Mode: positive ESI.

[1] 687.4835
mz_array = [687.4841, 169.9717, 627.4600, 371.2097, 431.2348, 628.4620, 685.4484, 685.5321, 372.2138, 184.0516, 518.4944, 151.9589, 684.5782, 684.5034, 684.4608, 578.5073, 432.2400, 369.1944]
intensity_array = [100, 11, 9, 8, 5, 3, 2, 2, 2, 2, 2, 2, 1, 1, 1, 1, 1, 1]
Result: Mass differences fit C2H4O2 to 627.4600. No confident formula. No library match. Elutes at 544 s.

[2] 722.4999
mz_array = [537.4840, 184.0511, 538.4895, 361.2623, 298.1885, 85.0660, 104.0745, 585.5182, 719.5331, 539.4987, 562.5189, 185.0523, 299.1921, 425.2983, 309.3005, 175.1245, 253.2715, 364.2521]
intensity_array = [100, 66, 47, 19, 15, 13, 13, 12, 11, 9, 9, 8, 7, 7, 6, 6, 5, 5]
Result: Best ion formula, uncertain: C37H73NO10P+. This scan alone may not settle the call. Elutes at 516 s.

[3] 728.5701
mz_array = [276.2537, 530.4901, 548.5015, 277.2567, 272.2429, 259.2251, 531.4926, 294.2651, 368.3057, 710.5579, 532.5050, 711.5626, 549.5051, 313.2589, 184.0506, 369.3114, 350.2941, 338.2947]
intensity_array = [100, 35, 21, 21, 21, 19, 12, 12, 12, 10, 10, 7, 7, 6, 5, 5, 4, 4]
ion = ["C15H34NO3+", "", "", "", "", "", "", "", "", "C41H76NO8+ (loss of H2O)", "", "", "", "", "", "", "", ""]
Result: Likely the lipid HexCer 35:2;O3 (C41H77NO9, [M+H]+). This scan alone may not settle the call. Elutes at 553 s.

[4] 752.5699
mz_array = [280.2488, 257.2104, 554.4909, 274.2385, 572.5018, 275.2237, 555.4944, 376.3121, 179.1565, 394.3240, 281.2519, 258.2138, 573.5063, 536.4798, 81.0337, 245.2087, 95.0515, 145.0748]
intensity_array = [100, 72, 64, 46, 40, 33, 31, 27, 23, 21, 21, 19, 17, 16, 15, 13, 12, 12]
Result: Small ions: 81.0337 C5H5O+. No confident formula. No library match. Elutes at 561 s.

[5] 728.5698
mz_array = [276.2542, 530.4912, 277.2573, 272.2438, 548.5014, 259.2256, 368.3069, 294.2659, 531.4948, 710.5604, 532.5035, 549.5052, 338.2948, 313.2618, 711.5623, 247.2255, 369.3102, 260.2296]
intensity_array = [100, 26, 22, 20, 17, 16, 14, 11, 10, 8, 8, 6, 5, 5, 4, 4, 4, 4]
ion = ["C15H34NO3+", "", "", "", "", "", "C26H40O+•", "", "", "", "", "", "", "", "", "", "", ""]
Result: Likely the lipid HexCer 35:2;O3 (C41H77NO9, [M+H]+). This scan alone may not settle the call. Elutes at 554 s.

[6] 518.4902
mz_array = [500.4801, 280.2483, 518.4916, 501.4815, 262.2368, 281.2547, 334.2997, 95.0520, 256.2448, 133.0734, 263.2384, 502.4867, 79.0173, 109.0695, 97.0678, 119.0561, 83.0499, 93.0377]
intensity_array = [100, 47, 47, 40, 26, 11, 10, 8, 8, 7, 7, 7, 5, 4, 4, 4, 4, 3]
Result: Mass differences fit H2O to 500.4801. Small ions: 79.0173 C5H3O+. No confident formula. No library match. Elutes at 538 s.

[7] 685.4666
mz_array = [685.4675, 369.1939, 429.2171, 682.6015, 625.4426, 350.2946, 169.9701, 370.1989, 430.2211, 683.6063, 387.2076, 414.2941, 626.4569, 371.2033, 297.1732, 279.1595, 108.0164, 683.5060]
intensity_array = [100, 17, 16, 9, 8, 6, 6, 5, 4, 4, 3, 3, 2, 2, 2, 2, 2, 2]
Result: Mass differences fit C2H4O2 to 625.4426. No confident formula. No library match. Elutes at 559 s.

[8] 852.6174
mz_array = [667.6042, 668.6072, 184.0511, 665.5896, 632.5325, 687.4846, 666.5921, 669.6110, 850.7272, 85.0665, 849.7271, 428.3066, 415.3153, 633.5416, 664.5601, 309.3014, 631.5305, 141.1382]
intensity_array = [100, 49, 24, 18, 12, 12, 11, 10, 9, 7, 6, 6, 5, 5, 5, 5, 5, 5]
ion = ["C45H79O3+ (loss of C3H8NO6P)", "", "C12H8O2+•", "", "", "", "C45H78O3+•", "", "", "", "", "", "", "", "", "", "C40H71O5+", ""]
Result: Best ion formula, uncertain: C48H87NO9P+. Elutes at 565 s.

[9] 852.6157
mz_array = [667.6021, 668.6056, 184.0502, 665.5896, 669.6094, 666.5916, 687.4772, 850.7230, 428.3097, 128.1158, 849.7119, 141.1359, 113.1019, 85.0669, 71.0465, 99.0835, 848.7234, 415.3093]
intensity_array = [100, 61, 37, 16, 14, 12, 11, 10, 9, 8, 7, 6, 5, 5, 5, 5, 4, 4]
ion = ["C45H79O3+ (loss of C3H8NO6P)", "", "", "", "", "", "", "", "", "", "", "", "", "", "", "", "", ""]
Result: Best ion formula, uncertain: C48H87NO9P+. Elutes at 562 s.

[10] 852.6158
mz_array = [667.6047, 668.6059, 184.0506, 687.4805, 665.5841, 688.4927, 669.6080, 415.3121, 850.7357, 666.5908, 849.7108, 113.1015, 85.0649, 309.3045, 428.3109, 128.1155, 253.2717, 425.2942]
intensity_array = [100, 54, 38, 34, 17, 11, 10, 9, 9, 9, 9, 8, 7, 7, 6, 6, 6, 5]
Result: Best ion formula, uncertain: C48H87NO9P+. Elutes at 547 s.

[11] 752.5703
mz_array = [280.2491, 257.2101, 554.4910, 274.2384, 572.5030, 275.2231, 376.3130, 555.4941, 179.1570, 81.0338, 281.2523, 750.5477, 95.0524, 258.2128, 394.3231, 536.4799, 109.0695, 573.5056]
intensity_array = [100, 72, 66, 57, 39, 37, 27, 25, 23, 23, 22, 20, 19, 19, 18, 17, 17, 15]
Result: Small ions: 81.0338 C5H5O+. No confident formula. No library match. Elutes at 563 s.

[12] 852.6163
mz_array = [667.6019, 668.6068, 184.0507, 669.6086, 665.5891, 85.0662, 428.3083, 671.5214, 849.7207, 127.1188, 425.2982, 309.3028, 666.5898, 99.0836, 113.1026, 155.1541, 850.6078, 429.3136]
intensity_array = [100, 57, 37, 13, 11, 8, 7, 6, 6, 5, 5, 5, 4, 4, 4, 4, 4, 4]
ion = ["C45H79O3+ (loss of C3H8NO6P)", "", "", "", "C45H77O3+ (loss of C3H10NO6P)", "", "", "C35H76O9P+ (loss of C13H11N)", "", "", "", "", "", "", "", "", "", ""]
Result: Best ion formula, uncertain: C48H87NO9P+. Elutes at 510 s.

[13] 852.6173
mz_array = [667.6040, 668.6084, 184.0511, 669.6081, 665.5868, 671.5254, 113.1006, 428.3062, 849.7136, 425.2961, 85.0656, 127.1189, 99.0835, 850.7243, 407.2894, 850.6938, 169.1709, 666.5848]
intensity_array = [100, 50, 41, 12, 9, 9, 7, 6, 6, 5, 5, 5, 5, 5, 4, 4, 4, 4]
ion = ["C45H79O3+ (loss of C3H8NO6P)", "", "C12H8O2+•", "", "", "C42H71O6+ (loss of C6H16NO3P)", "", "", "", "", "C5H9O+", "", "", "", "", "", "", ""]
Result: Best ion formula, uncertain: C48H87NO9P+. Elutes at 508 s.

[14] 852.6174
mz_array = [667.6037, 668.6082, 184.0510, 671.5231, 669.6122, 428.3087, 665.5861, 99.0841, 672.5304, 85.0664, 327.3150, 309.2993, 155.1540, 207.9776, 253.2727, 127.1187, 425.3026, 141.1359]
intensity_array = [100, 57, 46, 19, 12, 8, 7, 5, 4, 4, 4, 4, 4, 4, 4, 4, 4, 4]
ion = ["C45H79O3+ (loss of C3H8NO6P)", "C41H83NO3P+ (loss of C7H4O6)", "C12H8O2+•", "", "", "", "", "", "C38H75NO6P+ (loss of C10H12O3)", "", "", "", "", "", "", "", "", ""]
Result: Best ion formula, uncertain: C48H87NO9P+. Elutes at 506 s.

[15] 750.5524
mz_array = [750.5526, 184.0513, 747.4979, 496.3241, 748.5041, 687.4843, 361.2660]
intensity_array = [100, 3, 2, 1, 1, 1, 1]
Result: Best ion formula, uncertain: C41H77NNaO9+. This ion alone may not settle the call. Elutes at 555 s.

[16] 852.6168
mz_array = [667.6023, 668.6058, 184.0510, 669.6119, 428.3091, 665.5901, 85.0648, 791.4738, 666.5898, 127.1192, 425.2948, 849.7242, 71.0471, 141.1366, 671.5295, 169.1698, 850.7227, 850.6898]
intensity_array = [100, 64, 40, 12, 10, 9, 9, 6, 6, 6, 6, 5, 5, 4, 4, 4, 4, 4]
ion = ["C45H79O3+ (loss of C3H8NO6P)", "", "C12H8O2+•", "", "", "", "C5H9O+", "", "", "", "", "", "", "", "", "", "", ""]
Result: Best ion formula, uncertain: C48H87NO9P+. Elutes at 512 s.

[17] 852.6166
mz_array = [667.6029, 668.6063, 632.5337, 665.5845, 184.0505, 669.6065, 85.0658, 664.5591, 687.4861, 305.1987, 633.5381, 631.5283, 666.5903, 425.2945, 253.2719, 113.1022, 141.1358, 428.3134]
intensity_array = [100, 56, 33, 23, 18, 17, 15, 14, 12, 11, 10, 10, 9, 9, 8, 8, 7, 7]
ion = ["C45H79O3+ (loss of C3H8NO6P)", "", "", "", "", "", "C5H9O+", "", "", "C18H27NO3+•", "", "C40H71O5+", "", "", "", "", "", "C20H47NO6P+"]
Result: Tentatively the lipid PS O-42:5 (C48H86NO9P, [M+H]+). This scan alone may not settle the call. Elutes at 567 s.

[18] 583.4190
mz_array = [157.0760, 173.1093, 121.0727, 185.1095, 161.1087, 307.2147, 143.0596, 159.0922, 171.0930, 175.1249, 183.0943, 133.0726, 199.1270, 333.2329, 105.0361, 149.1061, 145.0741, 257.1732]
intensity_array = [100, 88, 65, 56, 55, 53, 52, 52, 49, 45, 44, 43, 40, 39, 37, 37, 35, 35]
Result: Small ions: 159.0922 C10H11N2+, 157.0760 C10H9N2+. Possible markers: 159.0922 (tryptophan immonium). No confident formula. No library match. Elutes at 511 s.

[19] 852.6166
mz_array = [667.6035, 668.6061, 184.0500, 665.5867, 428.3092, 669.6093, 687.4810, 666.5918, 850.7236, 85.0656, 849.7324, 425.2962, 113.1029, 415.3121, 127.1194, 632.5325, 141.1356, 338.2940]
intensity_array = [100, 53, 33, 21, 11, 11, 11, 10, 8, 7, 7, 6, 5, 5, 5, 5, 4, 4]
ion = ["C45H79O3+ (loss of C3H8NO6P)", "", "", "", "", "", "", "", "", "C5H9O+", "", "", "", "", "", "", "", ""]
Result: Best ion formula, uncertain: C48H87NO9P+. Elutes at 563 s.

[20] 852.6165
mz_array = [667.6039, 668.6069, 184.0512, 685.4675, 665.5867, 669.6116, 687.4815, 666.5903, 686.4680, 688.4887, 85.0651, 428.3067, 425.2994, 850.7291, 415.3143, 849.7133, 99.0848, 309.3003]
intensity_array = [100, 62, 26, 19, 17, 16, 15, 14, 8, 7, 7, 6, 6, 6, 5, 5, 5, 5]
ion = ["C45H79O3+ (loss of C3H8NO6P)", "", "C12H8O2+•", "C37H68NO8P+•", "", "", "", "", "", "C37H71NO8P+ (loss of C11H16O)", "C5H9O+", "", "", "", "", "", "", ""]
Result: Best ion formula, uncertain: C48H87NO9P+. This scan alone may not settle the call. Elutes at 558 s.

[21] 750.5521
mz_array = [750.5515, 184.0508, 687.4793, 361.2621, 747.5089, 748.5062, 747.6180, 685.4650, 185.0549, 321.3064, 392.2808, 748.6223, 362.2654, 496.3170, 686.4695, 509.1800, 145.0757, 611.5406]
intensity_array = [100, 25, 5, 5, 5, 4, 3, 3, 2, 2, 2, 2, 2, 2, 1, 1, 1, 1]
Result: Best ion formula, uncertain: C41H77NNaO9+. This ion alone may not settle the call. Elutes at 557 s.

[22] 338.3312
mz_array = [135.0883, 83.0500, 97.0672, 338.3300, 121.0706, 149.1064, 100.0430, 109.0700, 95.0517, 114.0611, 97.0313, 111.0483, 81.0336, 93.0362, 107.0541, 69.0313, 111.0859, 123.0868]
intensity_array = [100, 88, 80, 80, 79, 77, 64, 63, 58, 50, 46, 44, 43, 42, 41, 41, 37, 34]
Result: Small ions: 81.0336 C5H5O+. No confident formula. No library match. Elutes at 526 s.

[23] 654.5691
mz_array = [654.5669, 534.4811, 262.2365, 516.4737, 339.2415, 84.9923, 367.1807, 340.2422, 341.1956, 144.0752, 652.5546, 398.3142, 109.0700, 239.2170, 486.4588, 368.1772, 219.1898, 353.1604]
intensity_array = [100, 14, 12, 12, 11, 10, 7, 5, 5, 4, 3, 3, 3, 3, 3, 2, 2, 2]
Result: No confident formula. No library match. Elutes at 516 s.

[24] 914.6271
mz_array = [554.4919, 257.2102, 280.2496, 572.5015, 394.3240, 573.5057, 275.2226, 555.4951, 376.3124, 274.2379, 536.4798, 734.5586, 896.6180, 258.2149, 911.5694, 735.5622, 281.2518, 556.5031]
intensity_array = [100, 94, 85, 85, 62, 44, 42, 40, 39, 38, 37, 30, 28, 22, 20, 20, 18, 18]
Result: No confident formula. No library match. Elutes at 525 s.

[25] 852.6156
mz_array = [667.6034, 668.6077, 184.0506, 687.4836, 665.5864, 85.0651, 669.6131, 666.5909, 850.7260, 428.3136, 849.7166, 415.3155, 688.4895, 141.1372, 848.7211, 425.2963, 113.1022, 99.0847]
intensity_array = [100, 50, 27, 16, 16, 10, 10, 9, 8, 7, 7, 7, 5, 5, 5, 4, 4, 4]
ion = ["C45H79O3+ (loss of C3H8NO6P)", "C45H80O3+•", "", "", "", "C5H9O+", "", "", "", "C20H47NO6P+", "", "", "", "", "", "", "", ""]
Result: Best ion formula, uncertain: C48H87NO9P+. Elutes at 551 s.

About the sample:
Organism: Sarcophyton glaucum
Acquired on: maXis
Preparation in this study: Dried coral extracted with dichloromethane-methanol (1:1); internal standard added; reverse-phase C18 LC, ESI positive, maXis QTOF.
Genotype: clade F
Method: C18 reverse phase, ESI positive, maXis
Latitude and longitude as deposited: 7.21 N, 134.38 E
Extract: dichloromethane-methanol (1:1)
Material: soft coral tissue, dried
Project: Sarcophyton coral samples from Palau
